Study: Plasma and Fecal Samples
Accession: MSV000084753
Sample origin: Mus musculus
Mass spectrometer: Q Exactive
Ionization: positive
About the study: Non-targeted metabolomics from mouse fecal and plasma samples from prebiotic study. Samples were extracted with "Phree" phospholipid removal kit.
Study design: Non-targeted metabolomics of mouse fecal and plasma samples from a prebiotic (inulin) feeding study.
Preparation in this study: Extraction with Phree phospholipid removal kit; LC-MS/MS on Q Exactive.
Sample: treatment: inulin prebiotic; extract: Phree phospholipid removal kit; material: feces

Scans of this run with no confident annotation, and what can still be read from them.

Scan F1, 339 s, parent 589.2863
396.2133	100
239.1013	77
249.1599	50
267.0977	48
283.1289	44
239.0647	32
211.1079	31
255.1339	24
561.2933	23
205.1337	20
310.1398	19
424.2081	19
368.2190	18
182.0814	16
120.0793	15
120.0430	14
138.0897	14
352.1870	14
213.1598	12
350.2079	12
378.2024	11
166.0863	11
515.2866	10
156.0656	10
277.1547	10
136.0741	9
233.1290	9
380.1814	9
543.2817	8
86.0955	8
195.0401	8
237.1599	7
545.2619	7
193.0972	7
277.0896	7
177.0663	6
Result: Tentative composition C29H41N4O9+. Confidence 0.50.
Peaks:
- 561.2933: C28H41N4O8+ (CO lost)
- 545.2619: C27H37N4O8+ (C2H4O lost)
- 543.2817: C28H39N4O7+ (CH2O2 lost)
- 515.2866: C27H39N4O6+ (C2H2O3 lost)
- 424.2081: C20H30N3O7+
- 396.2133: C19H30N3O6+
- 380.1814: C18H26N3O6+
- 378.2024: C19H28N3O5+
- 368.2190: C18H30N3O5+
- 352.1870: C17H26N3O5+
- 350.2079: C18H28N3O4+
- 310.1398: C14H20N3O5+
- 283.1289: C13H19N2O5+
- 277.1547: C15H21N2O3+
- 267.0977: C12H15N2O5+
- 255.1339: C12H19N2O4+
- 249.1599: C14H21N2O2+
- 237.1599: C13H21N2O2+
- 233.1290: C13H17N2O2+
- 213.1598: C11H21N2O2+
- 211.1079: C10H15N2O3+
- 205.1337: C12H17N2O+
- 195.0401: C8H7N2O4+
- 193.0972: C10H13N2O2+
- 182.0814: C9H12NO3+
- 177.0663: C9H9N2O2+
- 166.0863: C9H12NO2+
- 156.0656: C7H10NO3+
- 138.0897: C6H10N4+•

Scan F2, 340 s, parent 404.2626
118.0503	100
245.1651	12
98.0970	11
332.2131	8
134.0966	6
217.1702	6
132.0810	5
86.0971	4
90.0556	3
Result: Low-mass fragments fit 134.0966 C9H12N+, 118.0503 C4H8NO3+, 98.0970 C6H12N+. Candidate ion formulas, none certain: C18H39NNaO7+ (66% of fragment height). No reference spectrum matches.

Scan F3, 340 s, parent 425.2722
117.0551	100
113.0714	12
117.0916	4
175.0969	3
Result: Low-mass fragments fit 117.0551 C5H9O3+, 113.0714 C5H9N2O+. Candidate ion formulas, none certain: C16H37N6O7+ (91% of fragment height). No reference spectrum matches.

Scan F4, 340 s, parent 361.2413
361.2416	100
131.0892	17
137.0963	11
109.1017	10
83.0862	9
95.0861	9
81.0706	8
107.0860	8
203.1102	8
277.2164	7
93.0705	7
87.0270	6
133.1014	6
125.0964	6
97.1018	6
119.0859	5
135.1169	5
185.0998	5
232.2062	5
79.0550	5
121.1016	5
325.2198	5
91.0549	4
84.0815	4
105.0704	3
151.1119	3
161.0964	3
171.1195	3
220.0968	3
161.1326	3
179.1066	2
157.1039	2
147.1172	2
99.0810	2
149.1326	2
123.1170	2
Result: Neutral losses: 2 H2O to 325.2198. Low-mass fragments fit 161.1326 C12H17+, 151.1119 C10H15O+, 149.1326 C11H17+, 147.1172 C11H15+, 137.0963 C9H13O+, 135.1169 C10H15+, 133.1014 C10H13+, 125.0964 C8H13O+, 123.1170 C9H15+, 121.1016 C9H13+, 119.0859 C9H11+, 109.1017 C8H13+, 107.0860 C8H11+, 105.0704 C8H9+, 99.0810 C6H11O+, 97.1018 C7H13+, 95.0861 C7H11+, 93.0705 C7H9+, 91.0549 C7H7+, 84.0815 C5H10N+, 83.0862 C6H11+, 81.0706 C6H9+, 79.0550 C6H7+. Commonly read as 91.0549 (benzyl or tropylium), 84.0815 (lysine or pipecolate immonium), though other structures fit. No confident formula. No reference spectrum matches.

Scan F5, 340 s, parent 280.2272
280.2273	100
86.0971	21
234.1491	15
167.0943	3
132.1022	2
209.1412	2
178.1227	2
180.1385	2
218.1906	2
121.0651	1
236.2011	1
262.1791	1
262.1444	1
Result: Low-mass fragments fit 132.1022 C6H14NO2+, 121.0651 C8H9O+, 86.0971 C5H12N+. Commonly read as 86.0971 (leucine or isoleucine immonium), though other structures fit. No confident formula. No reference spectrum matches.

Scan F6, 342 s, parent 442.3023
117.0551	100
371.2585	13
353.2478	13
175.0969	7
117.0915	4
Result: Tentative composition C20H44NO9+. This ion alone may not settle the call. Confidence 0.59.
Peaks:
- 175.0969: C8H15O4+
- 117.0551: C5H9O3+

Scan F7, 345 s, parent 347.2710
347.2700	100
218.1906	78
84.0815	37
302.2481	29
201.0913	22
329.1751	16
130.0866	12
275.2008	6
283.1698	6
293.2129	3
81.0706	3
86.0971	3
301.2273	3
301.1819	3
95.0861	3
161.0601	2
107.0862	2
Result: Tentative composition C21H35N2O2+. Confidence 0.72.
Peaks:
- 347.2700: C21H35N2O2+ precursor
- 302.2481: C20H32NO+ (CH3NO lost)
- 275.2008: C18H27O2+ (C3H8N2 lost)
- 218.1906: C15H24N+
- 130.0866: C6H12NO2+
- 84.0815: C5H10N+

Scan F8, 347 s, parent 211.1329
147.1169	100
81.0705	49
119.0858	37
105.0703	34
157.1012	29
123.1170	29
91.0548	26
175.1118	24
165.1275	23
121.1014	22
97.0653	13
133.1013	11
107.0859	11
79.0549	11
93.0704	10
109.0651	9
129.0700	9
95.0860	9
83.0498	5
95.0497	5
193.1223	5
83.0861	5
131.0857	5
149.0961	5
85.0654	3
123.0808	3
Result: Tentatively the lipid FA 12:2;O2 (C12H20O4, [M+H-H2O]+). Confidence 0.50.
Peaks:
- 193.1223: C12H17O2+ (H2O lost)
- 175.1118: C12H15O+ (2 H2O lost)
- 165.1275: C11H17O+ (CH2O2 lost)
- 157.1012: C12H13+ (3 H2O lost)
- 149.0961: C10H13O+ (C2H6O2 lost)
- 147.1169: C11H15+ (CH2O2 + H2O lost)
- 133.1013: C10H13+ (C2H6O3 lost)
- 131.0857: C10H11+ (C2H8O3 lost)
- 129.0700: C10H9+ (C2H10O3 lost)
- 123.1170: C9H15+ (C3H4O3 lost)
- 121.1014: C9H13+ (C3H6O3 lost)
- 119.0858: C9H11+ (C3H8O3 lost)
- 109.0651: C7H9O+
- 107.0859: C8H11+
- 105.0703: C8H9+
- 97.0653: C6H9O+
- 95.0860: C7H11+
- 95.0497: C6H7O+
- 93.0704: C7H9+
- 91.0548: C7H7+
- 83.0861: C6H11+
- 83.0498: C5H7O+
- 81.0705: C6H9+
- 79.0549: C6H7+

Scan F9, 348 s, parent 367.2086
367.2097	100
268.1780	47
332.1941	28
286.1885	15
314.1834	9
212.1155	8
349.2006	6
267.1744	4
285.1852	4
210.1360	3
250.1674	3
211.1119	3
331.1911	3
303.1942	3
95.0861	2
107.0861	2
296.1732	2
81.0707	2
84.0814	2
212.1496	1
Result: Candidate ion formulas, none certain: C15H31N2O8+ (62% of fragment height). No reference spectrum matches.

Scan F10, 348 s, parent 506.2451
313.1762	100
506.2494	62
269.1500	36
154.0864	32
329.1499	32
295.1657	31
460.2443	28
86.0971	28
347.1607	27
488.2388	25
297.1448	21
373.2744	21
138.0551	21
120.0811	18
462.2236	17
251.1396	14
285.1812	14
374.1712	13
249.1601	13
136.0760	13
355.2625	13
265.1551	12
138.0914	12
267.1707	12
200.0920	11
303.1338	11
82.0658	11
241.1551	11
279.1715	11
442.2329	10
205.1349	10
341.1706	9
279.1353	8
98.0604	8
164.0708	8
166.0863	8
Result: Low-mass fragments fit 154.0864 C8H12NO2+, 138.0551 C7H8NO2+, 136.0760 C8H10NO+, 120.0811 C8H10N+, 98.0604 C5H8NO+, 86.0971 C5H12N+, 82.0658 C5H8N+. Commonly read as 120.0811 (phenylalanine immonium), 86.0971 (leucine or isoleucine immonium), though other structures fit. No confident formula. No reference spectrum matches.

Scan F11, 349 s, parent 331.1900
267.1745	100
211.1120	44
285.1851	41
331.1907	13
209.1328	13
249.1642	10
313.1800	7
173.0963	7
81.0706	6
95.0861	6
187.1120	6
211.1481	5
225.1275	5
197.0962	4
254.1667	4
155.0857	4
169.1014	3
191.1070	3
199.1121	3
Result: [M+H]+ of C20H26O4; a weak lead is 15-Hydroxy-7-oxodehydroabietic acid, CC(C)(O)c1ccc2c(c1)C(=O)CC1C(C)(C(=O)O)CCCC21C or something close to it. Confidence 0.67.
Peaks:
- 331.1907: C20H27O4+ precursor
- 313.1800: C20H25O3+ (H2O lost)
- 285.1851: C19H25O2+ (CH2O2 lost)
- 267.1745: C19H23O+ (CH2O2 + H2O lost)
- 249.1642: C19H21+ (CH6O4 lost)
- 225.1275: C16H17O+
- 211.1481: C16H19+
- 211.1120: C15H15O+
- 209.1328: C16H17+
- 197.0962: C14H13O+
- 187.1120: C13H15O+
- 173.0963: C12H13O+
- 95.0861: C7H11+
- 81.0706: C6H9+
Candidates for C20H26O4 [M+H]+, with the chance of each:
- 15-Hydroxy-7-oxodehydroabietic acid, CC(C)(O)c1ccc2c(c1)C(=O)CC1C(C)(C(=O)O)CCCC21C: 0.24
- C=C(CO)c1ccc2c(c1)C(O)CC1C(C)(C(=O)O)CCCC21C: 0.12
- not listed: 0.64

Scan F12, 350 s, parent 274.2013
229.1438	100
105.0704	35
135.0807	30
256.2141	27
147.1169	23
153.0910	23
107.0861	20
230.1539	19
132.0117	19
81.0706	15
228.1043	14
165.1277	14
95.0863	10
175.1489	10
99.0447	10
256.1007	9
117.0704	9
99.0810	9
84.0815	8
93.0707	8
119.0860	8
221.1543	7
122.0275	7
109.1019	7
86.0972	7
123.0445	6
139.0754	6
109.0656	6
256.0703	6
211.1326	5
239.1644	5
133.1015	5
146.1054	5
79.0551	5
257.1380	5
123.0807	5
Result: Tentative composition C14H28NO4+. A better scan would help confirm this. Confidence 0.79.
Peaks:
- 239.1644: C14H23O3+ (H2O + NH3 lost)
- 229.1438: C12H21O4+ (C2H7N lost)
- 221.1543: C14H21O2+ (2 H2O + NH3 lost)
- 211.1326: C12H19O3+ (C2H9NO lost)
- 175.1489: C13H19+ (CH9NO4 lost)
- 165.1277: C11H17O+
- 147.1169: C11H15+
- 139.0754: C8H11O2+
- 135.0807: C9H11O+
- 133.1015: C10H13+
- 123.0807: C8H11O+
- 123.0445: C7H7O2+
- 119.0860: C9H11+
- 117.0704: C9H9+
- 109.1019: C8H13+
- 109.0656: C7H9O+
- 107.0861: C8H11+
- 105.0704: C8H9+
- 99.0810: C6H11O+
- 99.0447: C5H7O2+
- 95.0863: C7H11+
- 93.0707: C7H9+
- 86.0972: C5H12N+
- 84.0815: C5H10N+
- 81.0706: C6H9+
- 79.0551: C6H7+

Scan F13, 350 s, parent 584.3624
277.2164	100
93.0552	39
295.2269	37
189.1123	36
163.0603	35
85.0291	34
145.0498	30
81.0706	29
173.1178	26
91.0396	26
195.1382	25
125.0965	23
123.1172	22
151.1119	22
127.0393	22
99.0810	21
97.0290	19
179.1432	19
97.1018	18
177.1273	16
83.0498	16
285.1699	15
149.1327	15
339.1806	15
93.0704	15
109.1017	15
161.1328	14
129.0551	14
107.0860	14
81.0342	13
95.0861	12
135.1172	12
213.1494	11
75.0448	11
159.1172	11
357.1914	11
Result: Ion C27H54NO12+, likely [M+NH4]+ of C27H50O12; structure open. Confidence 0.74.
Peaks:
- 295.2269: C18H31O3+
- 285.1699: C15H25O5+
- 277.2164: C18H29O2+
- 213.1494: C12H21O3+
- 195.1382: C12H19O2+
- 189.1123: C9H17O4+
- 179.1432: C12H19O+
- 177.1273: C12H17O+
- 173.1178: C9H17O3+
- 163.0603: C6H11O5+
- 161.1328: C12H17+
- 159.1172: C12H15+
- 151.1119: C10H15O+
- 149.1327: C11H17+
- 145.0498: C6H9O4+
- 135.1172: C10H15+
- 129.0551: C6H9O3+
- 127.0393: C6H7O3+
- 125.0965: C8H13O+
- 123.1172: C9H15+
- 109.1017: C8H13+
- 107.0860: C8H11+
- 99.0810: C6H11O+
- 97.1018: C7H13+
- 97.0290: C5H5O2+
- 95.0861: C7H11+
- 93.0704: C7H9+
- 93.0552: C3H9O3+
- 91.0396: C3H7O3+
- 85.0291: C4H5O2+
- 83.0498: C5H7O+
- 81.0706: C6H9+
- 81.0342: C5H5O+
- 75.0448: C3H7O2+

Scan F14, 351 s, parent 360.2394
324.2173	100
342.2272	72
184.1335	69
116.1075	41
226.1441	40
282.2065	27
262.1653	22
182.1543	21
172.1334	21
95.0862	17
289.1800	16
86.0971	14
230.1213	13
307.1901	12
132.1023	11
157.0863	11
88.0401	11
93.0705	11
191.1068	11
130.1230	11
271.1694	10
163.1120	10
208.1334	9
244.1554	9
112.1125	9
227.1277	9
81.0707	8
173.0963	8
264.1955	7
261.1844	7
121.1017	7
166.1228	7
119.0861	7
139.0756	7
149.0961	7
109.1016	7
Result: Tentative composition C18H34NO6+. A better scan would help confirm this. Confidence 0.68.
Peaks:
- 342.2272: C18H32NO5+ (H2O lost)
- 324.2173: C18H30NO4+ (2 H2O lost)
- 307.1901: C18H27O4+ (2 H2O + NH3 lost)
- 289.1800: C18H25O3+ (H9NO3 lost)
- 282.2065: C16H28NO3+ (C2H6O3 lost)
- 271.1694: C18H23O2+ (H11NO4 lost)
- 264.1955: C16H26NO2+ (C2H8O4 lost)
- 262.1653: C12H24NO5+ (C6H10O lost)
- 261.1844: C17H25O2+ (CH9NO4 lost)
- 244.1554: C12H22NO4+
- 227.1277: C12H19O4+
- 226.1441: C12H20NO3+
- 191.1068: C12H15O2+
- 184.1335: C10H18NO2+
- 182.1543: C11H20NO+
- 173.0963: C12H13O+
- 172.1334: C9H18NO2+
- 166.1228: C10H16NO+
- 163.1120: C11H15O+
- 157.0863: C8H13O3+
- 149.0961: C10H13O+
- 139.0756: C8H11O2+
- 132.1023: C6H14NO2+
- 130.1230: C7H16NO+
- 121.1017: C9H13+
- 119.0861: C9H11+
- 116.1075: C6H14NO+
- 112.1125: C7H14N+
- 109.1016: C8H13+
- 95.0862: C7H11+
- 93.0705: C7H9+
- 88.0401: C3H6NO2+
- 86.0971: C5H12N+
- 81.0707: C6H9+

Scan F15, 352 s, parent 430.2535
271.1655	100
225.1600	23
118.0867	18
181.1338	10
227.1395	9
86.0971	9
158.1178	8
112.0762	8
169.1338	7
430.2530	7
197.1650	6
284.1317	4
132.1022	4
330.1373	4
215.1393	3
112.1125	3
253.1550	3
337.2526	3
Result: Low-mass fragments fit 158.1178 C8H16NO2+, 118.0867 C5H12NO2+, 112.0762 C6H10NO+, 86.0971 C5H12N+. No confident formula. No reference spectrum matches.

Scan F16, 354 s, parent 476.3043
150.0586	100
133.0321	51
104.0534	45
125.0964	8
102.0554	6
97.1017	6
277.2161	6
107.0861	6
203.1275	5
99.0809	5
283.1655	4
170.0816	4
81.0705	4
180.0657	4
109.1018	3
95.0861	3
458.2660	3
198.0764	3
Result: Candidate ion formulas, none certain: C24H46NO6S+ (94% of fragment height). Assuming C24H46NO6S+: fragment formulas: 277.2161 C18H29O2+, 203.1275 C10H19O4+, 170.0816 C8H12NO3+, 150.0586 C5H12NO2S+, 133.0321 C5H9O2S+, 125.0964 C8H13O+, 107.0861 C8H11+, 104.0534 C4H10NS+, 102.0554 C4H8NO2+, 99.0809 C6H11O+, 97.1017 C7H13+. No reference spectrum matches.
